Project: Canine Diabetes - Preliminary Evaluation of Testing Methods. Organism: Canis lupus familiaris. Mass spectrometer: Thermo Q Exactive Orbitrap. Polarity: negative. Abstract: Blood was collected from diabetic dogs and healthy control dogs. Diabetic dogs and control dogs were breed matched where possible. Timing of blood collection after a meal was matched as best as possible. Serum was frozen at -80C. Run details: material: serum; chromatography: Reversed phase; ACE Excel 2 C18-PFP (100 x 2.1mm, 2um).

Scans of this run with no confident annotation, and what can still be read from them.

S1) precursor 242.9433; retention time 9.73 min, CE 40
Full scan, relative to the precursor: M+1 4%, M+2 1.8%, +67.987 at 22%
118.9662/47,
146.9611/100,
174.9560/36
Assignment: Likely inorganic or metal-containing ion. Estimated probability 0.80.

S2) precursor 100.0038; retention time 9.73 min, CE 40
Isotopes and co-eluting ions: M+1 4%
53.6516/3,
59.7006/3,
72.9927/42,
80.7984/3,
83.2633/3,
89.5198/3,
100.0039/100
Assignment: Composition C3H2NO3-; not identified further. A better scan would help confirm this. Estimated probability 0.93.
Assigned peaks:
  m/z 72.9927 C2HO3- (loss of HCN)
  m/z 100.0039 C3H2NO3- (precursor)

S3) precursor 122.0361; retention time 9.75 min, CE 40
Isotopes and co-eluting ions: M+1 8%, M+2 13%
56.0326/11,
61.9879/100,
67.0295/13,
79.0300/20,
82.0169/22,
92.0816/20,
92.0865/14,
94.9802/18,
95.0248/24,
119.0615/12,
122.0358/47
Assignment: Ion formula probably C5H4N3O-.

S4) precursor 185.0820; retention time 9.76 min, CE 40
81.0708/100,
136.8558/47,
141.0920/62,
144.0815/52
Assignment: C9H13O4-; most likely C9H14O4 as [M-H]-. No structure assigned. Estimated probability 0.86.
Assigned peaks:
  m/z 81.0708 C6H9-
  m/z 141.0920 C8H13O2- (loss of CO2)
Structure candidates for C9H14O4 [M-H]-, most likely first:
  3-methoxycarbonyl-4-methylhex-2-enoic acid, CCC(C)C(=CC(=O)O)C(=O)OC (14%)
  1,1-Cyclopentanediacetic acid, O=C(O)CC1(CC(=O)O)CCCC1 (4%)
  other (82%)

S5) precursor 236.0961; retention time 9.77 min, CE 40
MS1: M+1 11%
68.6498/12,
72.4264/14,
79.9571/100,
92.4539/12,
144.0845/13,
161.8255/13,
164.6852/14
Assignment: C9H18NO4S-; most likely C9H19NO4S as [M-H]-. No structure assigned. Estimated probability 0.83.
Assigned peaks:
  m/z 144.0845 C7H14NS- (loss of C2H4O4)
Structure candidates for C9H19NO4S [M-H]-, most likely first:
  3-(cyclohexylamino)-2-hydroxy-1-propanesulfonic acid, O=S(=O)(O)CC(O)CNC1CCCCC1 (14%)
  other (86%)

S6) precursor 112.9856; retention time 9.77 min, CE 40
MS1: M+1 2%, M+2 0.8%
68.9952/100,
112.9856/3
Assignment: [M-H]- of C2HF3O2, probably Trifluoroacetic acid, O=C(O)C(F)(F)F. Likely class: Carboxylic acids and derivatives. Estimated probability 0.81.
Assigned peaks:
  m/z 68.9952 CF3- (loss of CO2)
  m/z 112.9856 C2F3O2- (precursor)
Structure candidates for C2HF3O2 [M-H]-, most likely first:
  Trifluoroacetic acid, O=C(O)C(F)(F)F (81%)
  other (19%)

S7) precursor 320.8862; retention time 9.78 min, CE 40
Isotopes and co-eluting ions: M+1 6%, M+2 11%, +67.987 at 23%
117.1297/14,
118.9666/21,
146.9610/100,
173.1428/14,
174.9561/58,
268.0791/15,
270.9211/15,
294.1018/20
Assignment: Likely inorganic or metal-containing ion. Estimated probability 0.80.

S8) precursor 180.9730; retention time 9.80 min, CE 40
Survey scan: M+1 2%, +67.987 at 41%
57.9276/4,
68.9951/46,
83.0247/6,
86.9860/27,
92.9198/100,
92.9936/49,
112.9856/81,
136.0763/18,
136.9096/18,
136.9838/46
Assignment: Composition C3HF3NaO4-; not identified further. Likely class: Carboxylic acids and derivatives. Another ion of the same compound would help confirm this. Estimated probability 0.91.
Assigned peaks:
  m/z 68.9951 CF3-
  m/z 86.9860 CHFNaO2- (loss of C2F2O2)
  m/z 112.9856 C2F3O2- (loss of CHNaO2)
  m/z 136.9838 C2HF3NaO2- (loss of CO2)

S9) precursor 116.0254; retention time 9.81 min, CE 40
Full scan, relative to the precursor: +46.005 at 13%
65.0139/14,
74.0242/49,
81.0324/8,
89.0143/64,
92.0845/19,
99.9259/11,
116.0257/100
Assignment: C6H2N3-; most likely C6H3N3 as [M-H]-. No structure assigned.

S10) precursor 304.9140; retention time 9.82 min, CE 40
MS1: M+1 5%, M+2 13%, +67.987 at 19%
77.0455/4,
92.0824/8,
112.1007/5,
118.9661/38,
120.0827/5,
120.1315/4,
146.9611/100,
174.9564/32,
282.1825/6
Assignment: Likely inorganic or metal-containing ion. Estimated probability 0.80.

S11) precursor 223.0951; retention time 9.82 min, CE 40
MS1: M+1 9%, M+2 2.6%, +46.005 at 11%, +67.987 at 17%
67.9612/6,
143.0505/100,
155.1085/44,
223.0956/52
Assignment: Composition C10H16NaO4-; not identified further. Another ion of the same compound would help confirm this.

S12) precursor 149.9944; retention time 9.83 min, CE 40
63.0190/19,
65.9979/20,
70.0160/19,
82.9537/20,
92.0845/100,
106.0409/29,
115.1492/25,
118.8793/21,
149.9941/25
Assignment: Not annotated.

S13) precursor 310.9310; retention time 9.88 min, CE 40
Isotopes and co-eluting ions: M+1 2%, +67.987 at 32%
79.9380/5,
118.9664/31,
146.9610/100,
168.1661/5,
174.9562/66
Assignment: Likely inorganic or metal-containing ion. A better scan would help confirm this. Estimated probability 0.78.

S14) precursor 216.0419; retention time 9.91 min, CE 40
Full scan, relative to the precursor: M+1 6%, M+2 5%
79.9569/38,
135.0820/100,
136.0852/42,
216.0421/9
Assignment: C9H11O4S-; most likely C9H12O4S as [M-H]-. No structure assigned. Likely class: Organic sulfuric acids and derivatives. What was isolated is the M+1 isotope of that ion. Estimated probability 0.89.

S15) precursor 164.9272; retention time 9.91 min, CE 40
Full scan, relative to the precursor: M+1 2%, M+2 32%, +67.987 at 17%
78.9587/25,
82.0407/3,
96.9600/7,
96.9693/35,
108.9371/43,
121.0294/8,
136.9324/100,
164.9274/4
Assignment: Likely inorganic or metal-containing ion. Estimated probability 0.80.

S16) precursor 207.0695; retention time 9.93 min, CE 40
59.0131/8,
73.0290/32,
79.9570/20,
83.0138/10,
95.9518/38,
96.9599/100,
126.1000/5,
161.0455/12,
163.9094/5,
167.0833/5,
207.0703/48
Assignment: Likely inorganic or metal-containing ion. Estimated probability 0.80. The spectrum may be mixed.

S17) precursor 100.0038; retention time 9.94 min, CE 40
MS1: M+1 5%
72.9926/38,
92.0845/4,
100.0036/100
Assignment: C3H2NO3-; most likely C3H3NO3 as [M-H]-. No structure assigned. Estimated probability 0.78.
Assigned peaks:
  m/z 72.9926 C2HO3- (loss of HCN)
  m/z 100.0036 C3H2NO3- (precursor)
Structure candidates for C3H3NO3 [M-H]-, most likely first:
  4-hydroxy-2H-1,2-oxazol-5-one, O=c1o[nH]cc1O (11%)
  2-cyano-2-hydroxyacetic acid, N#CC(O)C(=O)O (in silico) (7%)
  1,3-oxazole-4,5-diol, Oc1ncoc1O (4%)
  other (78%)

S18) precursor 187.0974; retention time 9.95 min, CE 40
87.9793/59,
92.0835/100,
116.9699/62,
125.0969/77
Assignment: Composition C9H15O4-; not identified further. Much of the strong signal is not assigned to this ion. The spectrum may be mixed.

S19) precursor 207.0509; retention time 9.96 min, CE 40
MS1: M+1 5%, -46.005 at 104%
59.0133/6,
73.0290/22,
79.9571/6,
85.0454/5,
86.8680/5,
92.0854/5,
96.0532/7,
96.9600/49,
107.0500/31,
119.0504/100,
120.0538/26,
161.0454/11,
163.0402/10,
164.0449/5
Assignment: Ion formula probably C7H11O7-. Much of the strong signal is not assigned to this ion.
